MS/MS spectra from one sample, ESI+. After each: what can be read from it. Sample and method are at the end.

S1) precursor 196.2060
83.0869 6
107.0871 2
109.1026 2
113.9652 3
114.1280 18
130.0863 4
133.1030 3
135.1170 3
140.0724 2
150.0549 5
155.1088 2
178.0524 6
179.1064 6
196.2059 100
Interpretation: Ion formula probably C13H26N+. This scan alone may not settle the call. RT 160 s.

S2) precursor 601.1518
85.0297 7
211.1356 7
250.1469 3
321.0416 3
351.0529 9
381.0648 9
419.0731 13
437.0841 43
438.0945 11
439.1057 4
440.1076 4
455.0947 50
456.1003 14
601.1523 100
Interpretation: Likely formula C27H30O14 ([M+Na]+, ion C27H30NaO14+). Class: Flavonoids. RT 161 s.
Structure candidates for C27H30O14 [M+Na]+, most likely first: 16% CC1OC(OC2C(c3c(O)cc4oc(-c5ccc(O)c(O)c5)cc(=O)c4c3O)OC(C)C(O)C2O)C(O)C(O)C1O | 84% other
Peak formulas, by exact mass: 601.1523 precursor | 455.0947 C21H20NaO10+ | 438.0945 C21H19NaO9+• | 437.0841 C21H18NaO9+ | 419.0731 C21H16NaO8+ | 381.0648 C11H18NaO13+ | 351.0529 C10H16NaO12+

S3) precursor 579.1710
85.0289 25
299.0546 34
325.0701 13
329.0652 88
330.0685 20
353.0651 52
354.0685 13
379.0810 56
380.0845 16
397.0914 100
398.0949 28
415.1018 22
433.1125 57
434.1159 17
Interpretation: Tentatively CC1OC(OC2C(c3c(O)cc4oc(-c5ccc(O)c(O)c5)cc(=O)c4c3O)OC(C)C(O)C2O)C(O)C(O)C1O or a related isomer (C27H30O14, [M+H]+). Class: Flavonoids. RT 162 s.
Structure candidates for C27H30O14 [M+H]+, most likely first: 14% CC1OC(OC2C(c3c(O)cc4oc(-c5ccc(O)c(O)c5)cc(=O)c4c3O)OC(C)C(O)C2O)C(O)C(O)C1O | 86% other
Peak formulas, by exact mass: 433.1125 C21H21O10+ | 415.1018 C21H19O9+ | 397.0914 C21H17O8+ | 353.0651 C19H13O7+ | 329.0652 C17H13O7+ | 325.0701 C18H13O6+ | 299.0546 C16H11O6+ | 85.0289 C4H5O2+

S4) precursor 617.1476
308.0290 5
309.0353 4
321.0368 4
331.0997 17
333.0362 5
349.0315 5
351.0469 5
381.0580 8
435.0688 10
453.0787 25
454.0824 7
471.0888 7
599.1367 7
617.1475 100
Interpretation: [M+Na]+ of C27H30O15; probably 2''-O-rhamnosylisoorietin, CC1OC(OC2C(c3c(O)cc4oc(-c5ccc(O)c(O)c5)cc(=O)c4c3O)OC(CO)C(O)C2O)C(O)C(O)C1O or a near isomer. RT 162 s.
Peak formulas, by exact mass: 617.1475 precursor | 599.1367 C27H28NaO14+ loss of H2O | 471.0888 C21H20NaO11+ | 453.0787 C21H18NaO10+ | 435.0688 C21H16NaO9+ | 381.0580 C18H14NaO8+ | 351.0469 C17H12NaO7+ | 349.0315 C17H10NaO7+ | 333.0362 C17H10NaO6+ | 331.0997 C12H20NaO9+ | 321.0368 C16H10NaO6+ | 308.0290 C15H9NaO6+•

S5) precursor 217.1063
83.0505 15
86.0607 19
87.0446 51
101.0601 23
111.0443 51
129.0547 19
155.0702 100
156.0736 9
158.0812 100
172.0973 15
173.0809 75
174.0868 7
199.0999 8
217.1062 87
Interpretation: Ion formula C10H17O5+; adduct and structure open. This scan alone may not settle the call. RT 163 s.
Peak formulas, by exact mass: 217.1062 precursor | 173.0809 C8H13O4+ loss of C2H4O | 155.0702 C8H11O3+ loss of C2H6O2 | 129.0547 C6H9O3+ loss of C4H8O2 | 111.0443 C6H7O2+ | 101.0601 C5H9O2+ | 87.0446 C4H7O2+

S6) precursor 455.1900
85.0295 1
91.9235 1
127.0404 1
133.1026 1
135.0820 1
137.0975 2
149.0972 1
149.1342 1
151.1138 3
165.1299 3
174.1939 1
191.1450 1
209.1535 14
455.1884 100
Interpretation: Ion formula probably C20H32NaO10+. This ion alone may not settle the call. RT 170 s.
Peak formulas, by exact mass: 455.1884 precursor | 209.1535 C13H21O2+ | 149.0972 C10H13O+ | 85.0295 C4H5O2+

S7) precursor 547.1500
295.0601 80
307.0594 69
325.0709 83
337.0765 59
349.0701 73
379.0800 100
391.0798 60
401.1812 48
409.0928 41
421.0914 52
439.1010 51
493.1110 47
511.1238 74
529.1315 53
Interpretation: No formula scored well. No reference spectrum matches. RT 172 s.

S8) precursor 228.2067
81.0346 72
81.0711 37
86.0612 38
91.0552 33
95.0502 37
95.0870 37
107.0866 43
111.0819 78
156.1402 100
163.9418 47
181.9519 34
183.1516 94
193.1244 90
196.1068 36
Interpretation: Ion formula probably C12H26N3O+. This scan alone may not settle the call. RT 172 s.

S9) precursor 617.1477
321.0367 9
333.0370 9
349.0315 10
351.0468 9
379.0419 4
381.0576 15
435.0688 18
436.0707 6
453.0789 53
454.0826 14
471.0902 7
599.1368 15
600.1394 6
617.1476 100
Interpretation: [M+Na]+ of C27H30O15; probably 2''-O-rhamnosylisoorietin, CC1OC(OC2C(c3c(O)cc4oc(-c5ccc(O)c(O)c5)cc(=O)c4c3O)OC(CO)C(O)C2O)C(O)C(O)C1O or a near isomer. RT 174 s.
Structure candidates for C27H30O15 [M+Na]+, most likely first: 33% 2''-O-rhamnosylisoorietin, CC1OC(OC2C(c3c(O)cc4oc(-c5ccc(O)c(O)c5)cc(=O)c4c3O)OC(CO)C(O)C2O)C(O)C(O)C1O | 4% Orientin 2''-O-rhamnoside, CC1OC(OC2C(c3c(O)cc(O)c4c(=O)cc(-c5ccc(O)c(O)c5)oc34)OC(CO)C(O)C2O)C(O)C(O)C1O | 63% other
Peak formulas, by exact mass: 617.1476 precursor | 599.1368 C27H28NaO14+ loss of H2O | 471.0902 C21H20NaO11+ | 453.0789 C21H18NaO10+ | 435.0688 C21H16NaO9+ | 381.0576 C18H14NaO8+ | 379.0419 C18H12NaO8+ | 351.0468 C17H12NaO7+ | 349.0315 C17H10NaO7+ | 333.0370 C17H10NaO6+ | 321.0367 C16H10NaO6+

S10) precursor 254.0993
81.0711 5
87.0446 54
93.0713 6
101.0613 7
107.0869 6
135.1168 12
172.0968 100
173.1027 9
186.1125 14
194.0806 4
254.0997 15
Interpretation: [M+Na]+ of C10H17NO5; best candidate, uncertain: 2-[acetyl(2-acetyloxyethyl)amino]ethyl acetate, CC(=O)OCCN(CCOC(C)=O)C(C)=O. Class: Carboxylic acids and derivatives. RT 175 s.
Structure candidates for C10H17NO5 [M+Na]+, most likely first: 64% 2-[acetyl(2-acetyloxyethyl)amino]ethyl acetate, CC(=O)OCCN(CCOC(C)=O)C(C)=O | 36% other
Peak formulas, by exact mass: 254.0997 precursor | 186.1125 C9H16NO3+ loss of CHNaO2 | 172.0968 C8H14NO3+ loss of C2H3NaO2 | 87.0446 C4H7O2+ | 81.0711 C6H9+

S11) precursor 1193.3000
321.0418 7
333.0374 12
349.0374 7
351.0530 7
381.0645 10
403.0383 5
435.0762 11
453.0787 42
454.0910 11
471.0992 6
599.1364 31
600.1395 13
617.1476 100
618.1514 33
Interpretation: Ion formula probably C54H58NaO29+. This ion alone may not settle the call. Some main peaks are unassigned, so the spectrum may be mixed. RT 176 s.

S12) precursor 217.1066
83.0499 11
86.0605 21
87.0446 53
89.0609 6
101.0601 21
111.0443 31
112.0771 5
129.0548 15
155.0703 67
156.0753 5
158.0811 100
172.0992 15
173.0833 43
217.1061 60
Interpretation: Low-mass fragments fit 129.0548 C6H9O3+, 111.0443 C6H7O2+, 101.0601 C5H9O2+, 87.0446 C4H7O2+, 86.0605 C4H8NO+, 83.0499 C5H7O+. No formula scored well. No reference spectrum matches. RT 178 s.

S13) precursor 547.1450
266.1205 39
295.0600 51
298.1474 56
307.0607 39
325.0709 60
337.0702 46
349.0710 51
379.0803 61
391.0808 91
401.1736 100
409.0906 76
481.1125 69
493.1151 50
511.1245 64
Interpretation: Ion formula C26H27O13+; adduct and structure open. RT 178 s.
Peak formulas, by exact mass: 511.1245 C26H23O11+ loss of 2 H2O | 493.1151 C26H21O10+ loss of 3 H2O | 481.1125 C25H21O10+ loss of CH6O3 | 379.0803 C21H15O7+ | 349.0710 C20H13O6+ | 337.0702 C19H13O6+ | 325.0709 C18H13O6+ | 307.0607 C18H11O5+ | 295.0600 C17H11O5+

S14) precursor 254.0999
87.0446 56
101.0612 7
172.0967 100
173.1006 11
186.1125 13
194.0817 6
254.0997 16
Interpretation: [M+Na]+ of C10H17NO5; best candidate, uncertain: 2-[acetyl(2-acetyloxyethyl)amino]ethyl acetate, CC(=O)OCCN(CCOC(C)=O)C(C)=O. Class: Carboxylic acids and derivatives. RT 181 s.
Structure candidates for C10H17NO5 [M+Na]+, most likely first: 65% 2-[acetyl(2-acetyloxyethyl)amino]ethyl acetate, CC(=O)OCCN(CCOC(C)=O)C(C)=O | 35% other
Peak formulas, by exact mass: 254.0997 precursor | 194.0817 C10H12NO3+ loss of H5NaO2 | 186.1125 C9H16NO3+ loss of CHNaO2 | 172.0967 C8H14NO3+ loss of C2H3NaO2 | 87.0446 C4H7O2+

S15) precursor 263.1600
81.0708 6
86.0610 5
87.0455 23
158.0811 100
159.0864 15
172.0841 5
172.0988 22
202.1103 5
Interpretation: Ion formula probably C11H23N2O5+. This ion alone may not settle the call. RT 182 s.
Peak formulas, by exact mass: 158.0811 C7H12NO3+ | 86.0610 C4H8NO+ | 81.0708 C6H9+

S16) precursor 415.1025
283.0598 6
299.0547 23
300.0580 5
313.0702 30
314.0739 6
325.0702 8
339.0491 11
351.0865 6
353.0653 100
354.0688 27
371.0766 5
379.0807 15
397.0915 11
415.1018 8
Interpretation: Likely formula C21H18O9 ([M+H]+, ion C21H19O9+). RT 183 s.
Structure candidates for C21H18O9 [M+H]+, most likely first: 10% CC1OC(c2c(O)cc(O)c3c(=O)cc(-c4ccc(O)c(O)c4)oc23)CC(=O)C1O | 90% other
Peak formulas, by exact mass: 415.1018 precursor | 397.0915 C21H17O8+ loss of H2O | 379.0807 C21H15O7+ loss of 2 H2O | 371.0766 C19H15O8+ loss of C2H4O | 353.0653 C19H13O7+ loss of C2H6O2 | 351.0865 C20H15O6+ loss of CH2O2 + H2O | 325.0702 C18H13O6+ loss of C3H6O3 | 313.0702 C17H13O6+ | 299.0547 C16H11O6+ | 283.0598 C16H11O5+

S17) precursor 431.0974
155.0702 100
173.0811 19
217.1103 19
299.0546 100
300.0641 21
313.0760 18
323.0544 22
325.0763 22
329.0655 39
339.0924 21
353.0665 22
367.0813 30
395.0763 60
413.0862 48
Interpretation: Likely formula C21H18O10 ([M+H]+, ion C21H19O10+). Class: Flavonoids. RT 187 s.
Structure candidates for C21H18O10 [M+H]+, most likely first: 12% Derhamnosylmaysin, CC1OC(c2c(O)cc3oc(-c4ccc(O)c(O)c4)cc(=O)c3c2O)C(O)C(O)C1=O | 88% other
Peak formulas, by exact mass: 413.0862 C21H17O9+ loss of H2O | 395.0763 C21H15O8+ loss of 2 H2O | 367.0813 C20H15O7+ loss of CH2O2 + H2O | 353.0665 C19H13O7+ loss of C2H6O3 | 329.0655 C17H13O7+ | 323.0544 C18H11O6+ | 300.0641 C16H12O6+• | 299.0546 C16H11O6+ | 155.0702 C8H11O3+

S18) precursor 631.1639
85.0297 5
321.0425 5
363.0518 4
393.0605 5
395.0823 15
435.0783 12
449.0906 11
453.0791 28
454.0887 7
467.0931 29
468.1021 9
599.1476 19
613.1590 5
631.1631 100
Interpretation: Ion formula C28H32NaO15+; adduct and structure open. RT 188 s.
Peak formulas, by exact mass: 631.1631 precursor | 468.1021 C22H21NaO10+• | 454.0887 C21H19NaO10+• | 453.0791 C21H18NaO10+ | 449.0906 C15H22NaO14+ | 435.0783 C16H19O14+ | 393.0605 C19H14NaO8+ | 321.0425 C9H14NaO11+

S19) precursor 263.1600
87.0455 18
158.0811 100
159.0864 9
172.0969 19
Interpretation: Ion formula probably C11H23N2O5+. RT 189 s.
Structure candidates, most likely first: 6% NCCOCCOCCNC(=O)CCCC(=O)O as [M+H]+ | 6% 2-(butanoylamino)-5-ethoxy-5-oxopentanoic acid, CCCC(=O)NC(CCC(=O)OCC)C(=O)O as [M+NH4]+ | 88% other
Peak formulas, by exact mass: 172.0969 C8H14NO3+ loss of C3H9NO2 | 158.0811 C7H12NO3+

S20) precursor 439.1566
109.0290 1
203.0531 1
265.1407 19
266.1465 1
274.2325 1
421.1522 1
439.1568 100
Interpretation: Ion formula probably C19H28NaO10+. RT 189 s.
Peak formulas, by exact mass: 439.1568 precursor | 265.1407 C13H22NaO4+ | 203.0531 C6H12NaO6+ | 109.0290 C6H5O2+

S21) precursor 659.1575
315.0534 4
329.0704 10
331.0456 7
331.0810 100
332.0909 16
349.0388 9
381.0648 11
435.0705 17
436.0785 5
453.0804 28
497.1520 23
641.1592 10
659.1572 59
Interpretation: Ion formula probably C29H32NaO16+. RT 189 s.
Peak formulas, by exact mass: 659.1572 precursor | 453.0804 C21H18NaO10+ | 435.0705 C21H16NaO9+ | 381.0648 C11H18NaO13+ | 349.0388 C10H14NaO12+ | 332.0909 C17H16O7+• | 331.0456 C16H11O8+ | 329.0704 C8H18NaO12+ | 315.0534 C7H16NaO12+

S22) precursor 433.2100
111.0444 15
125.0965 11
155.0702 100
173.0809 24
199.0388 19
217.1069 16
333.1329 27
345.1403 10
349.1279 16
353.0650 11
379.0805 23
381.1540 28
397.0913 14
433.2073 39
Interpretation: Low-mass fragments fit 125.0965 C8H13O+, 111.0444 C6H7O2+. No formula scored well. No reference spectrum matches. RT 190 s.

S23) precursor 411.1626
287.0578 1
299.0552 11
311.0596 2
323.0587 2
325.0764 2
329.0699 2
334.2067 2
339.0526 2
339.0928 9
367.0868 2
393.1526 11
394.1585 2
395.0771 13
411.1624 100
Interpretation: Ion formula C18H28NaO9+; adduct and structure open. This ion alone may not settle the call. RT 190 s.

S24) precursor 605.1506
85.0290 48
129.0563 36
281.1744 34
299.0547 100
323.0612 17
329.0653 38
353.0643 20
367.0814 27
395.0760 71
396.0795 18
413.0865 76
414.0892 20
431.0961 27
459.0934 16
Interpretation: Likely formula C28H28O15 ([M+H]+, ion C28H29O15+). RT 191 s.
Peak formulas, by exact mass: 459.0934 C22H19O11+ | 413.0865 C21H17O9+ | 395.0760 C21H15O8+ | 367.0814 C20H15O7+ | 329.0653 C17H13O7+ | 323.0612 C11H15O11+ | 299.0547 C16H11O6+ | 85.0290 C4H5O2+

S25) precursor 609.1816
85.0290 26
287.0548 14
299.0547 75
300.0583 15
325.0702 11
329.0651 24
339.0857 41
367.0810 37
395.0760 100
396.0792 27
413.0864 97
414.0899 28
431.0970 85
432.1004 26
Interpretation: Likely formula C28H32O15 ([M+H]+, ion C28H33O15+). RT 194 s.
Peak formulas, by exact mass: 431.0970 C21H19O10+ | 413.0864 C21H17O9+ | 367.0810 C20H15O7+ | 339.0857 C19H15O6+ | 329.0651 C17H13O7+ | 325.0702 C18H13O6+ | 299.0547 C16H11O6+ | 287.0548 C15H11O6+ | 85.0290 C4H5O2+

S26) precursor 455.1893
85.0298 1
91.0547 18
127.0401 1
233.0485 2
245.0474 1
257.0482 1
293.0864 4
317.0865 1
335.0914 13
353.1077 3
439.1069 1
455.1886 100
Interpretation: [M+Na]+ of C20H32O10; best candidate, uncertain: 1,4,7,14,17,20-hexaoxacyclohexacosane-8,13,21,26-tetrone, O=C1CCCCC(=O)OCCOCCOC(=O)CCCCC(=O)OCCOCCO1. Class: Carboxylic acids and derivatives. This ion alone may not settle the call. RT 195 s.
Peak formulas, by exact mass: 455.1886 precursor | 293.0864 C11H17O9+ | 127.0401 C6H7O3+ | 91.0547 C7H7+

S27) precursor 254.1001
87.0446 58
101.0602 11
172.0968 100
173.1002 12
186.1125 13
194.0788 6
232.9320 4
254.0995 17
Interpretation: [M+Na]+ of C10H17NO5; best candidate, uncertain: 2-[acetyl(2-acetyloxyethyl)amino]ethyl acetate, CC(=O)OCCN(CCOC(C)=O)C(C)=O. Class: Carboxylic acids and derivatives. RT 198 s.
Structure candidates for C10H17NO5 [M+Na]+, most likely first: 64% 2-[acetyl(2-acetyloxyethyl)amino]ethyl acetate, CC(=O)OCCN(CCOC(C)=O)C(C)=O | 36% other
Peak formulas, by exact mass: 254.0995 precursor | 194.0788 C8H13NNaO3+ loss of C2H4O2 | 186.1125 C9H16NO3+ loss of CHNaO2 | 172.0968 C8H14NO3+ loss of C2H3NaO2 | 101.0602 C5H9O2+ | 87.0446 C4H7O2+

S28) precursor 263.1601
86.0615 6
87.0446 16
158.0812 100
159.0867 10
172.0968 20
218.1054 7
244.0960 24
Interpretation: Ion formula probably C11H23N2O5+. RT 198 s.
Structure candidates, most likely first: 6% NCCOCCOCCNC(=O)CCCC(=O)O as [M+H]+ | 6% 2-(butanoylamino)-5-ethoxy-5-oxopentanoic acid, CCCC(=O)NC(CCC(=O)OCC)C(=O)O as [M+NH4]+ | 88% other
Peak formulas, by exact mass: 172.0968 C8H14NO3+ loss of C3H9NO2 | 158.0812 C7H12NO3+ | 87.0446 C4H7O2+

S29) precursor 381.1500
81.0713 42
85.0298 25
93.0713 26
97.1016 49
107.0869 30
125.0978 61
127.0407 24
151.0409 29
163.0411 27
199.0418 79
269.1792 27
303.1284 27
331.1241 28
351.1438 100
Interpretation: Low-mass fragments fit 97.1016 C7H13+. No formula scored well. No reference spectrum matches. RT 199 s.

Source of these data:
Sample origin: Zea mays
Mass spectrometer: Q-Exactive
Health: healthy
Method: Q-Exactive LC-MS/MS
Data set: 3D-Maize I
Keywords: Maize, Metabolomics, LC-MS/MS
